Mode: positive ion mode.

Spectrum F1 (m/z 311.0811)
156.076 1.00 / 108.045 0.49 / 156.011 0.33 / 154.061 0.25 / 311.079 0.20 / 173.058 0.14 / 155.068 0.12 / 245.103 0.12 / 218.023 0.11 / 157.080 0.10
Likely Sulfadimethoxine, COc1cc(NS(=O)(=O)c2ccc(N)cc2)nc(OC)n1 (C12H14N4O4S, [M+H]+). Likely class: Benzene and substituted derivatives. RT = 5.2 min.
Chance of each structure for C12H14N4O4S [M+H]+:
- Sulfadimethoxine, COc1cc(NS(=O)(=O)c2ccc(N)cc2)nc(OC)n1 (0.78)
- sulphamoprine, COc1cc(OC)nc(NS(=O)(=O)c2ccc(N)cc2)n1 (0.09)
- Sulfadoxine, COc1ncnc(NS(=O)(=O)c2ccc(N)cc2)c1OC (0.05)
- none of these (0.08)
Peaks:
- 108.045: C6H6NO+
- 154.061: C6H8N3O2+
- 156.011: C6H6NO2S+
- 156.076: C6H10N3O2+
- 218.023: C6H8N3O4S+ (C6H7N lost)
- 245.103: C12H13N4O2+ (H2O2S lost)
- 311.079: precursor

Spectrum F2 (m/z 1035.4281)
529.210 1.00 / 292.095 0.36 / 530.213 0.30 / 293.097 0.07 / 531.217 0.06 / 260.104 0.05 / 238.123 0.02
Ion formula C64H60N4NaO8+; adduct and structure open. Much of the strong signal is not assigned to this ion. RT = 8.0 min

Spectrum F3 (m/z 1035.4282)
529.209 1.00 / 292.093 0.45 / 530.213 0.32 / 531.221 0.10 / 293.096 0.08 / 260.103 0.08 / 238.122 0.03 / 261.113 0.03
Ion formula C64H60N4NaO8+; adduct and structure open. Much of the strong signal is not assigned to this ion. RT = 8.0 min

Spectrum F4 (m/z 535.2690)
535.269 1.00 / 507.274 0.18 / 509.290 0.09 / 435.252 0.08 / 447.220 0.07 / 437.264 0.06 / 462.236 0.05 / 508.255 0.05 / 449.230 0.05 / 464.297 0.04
Neutral losses: HCN to 508.255, CO to 507.274. RT = 10.5 min

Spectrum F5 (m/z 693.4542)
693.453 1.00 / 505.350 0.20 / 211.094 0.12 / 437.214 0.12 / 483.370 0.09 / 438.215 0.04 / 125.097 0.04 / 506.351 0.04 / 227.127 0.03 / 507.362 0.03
Best ion formula, uncertain: C37H66NaO10+. RT = 11.1 min.
Peaks:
- 125.097: C8H13O+
- 437.214: C21H34NaO8+
- 693.453: precursor

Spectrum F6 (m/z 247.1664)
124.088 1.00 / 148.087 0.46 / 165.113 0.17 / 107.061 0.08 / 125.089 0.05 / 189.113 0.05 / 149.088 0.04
Best ion formula, uncertain: C12H19N6+. RT = 14.2 min.
Peaks:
- 107.061: C6H7N2+
- 124.088: C6H10N3+
- 148.087: C8H10N3+ (C4H9N3 lost)
- 165.113: C8H13N4+ (C4H6N2 lost)
- 189.113: C10H13N4+ (C2H6N2 lost)

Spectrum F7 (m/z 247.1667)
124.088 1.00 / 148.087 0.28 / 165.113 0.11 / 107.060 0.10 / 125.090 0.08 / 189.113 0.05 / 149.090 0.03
Best ion formula, uncertain: C12H19N6+. RT = 14.3 min.
Peaks:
- 107.060: C6H7N2+
- 124.088: C6H10N3+
- 148.087: C8H10N3+ (C4H9N3 lost)
- 165.113: C8H13N4+ (C4H6N2 lost)
- 189.113: C10H13N4+ (C2H6N2 lost)

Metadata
Species named by the depositors: Homo sapiens
MS platform: maXis
Preparation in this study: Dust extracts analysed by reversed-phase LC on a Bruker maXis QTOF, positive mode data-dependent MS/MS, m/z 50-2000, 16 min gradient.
Project: Mattress Dust
Keywords: asthma
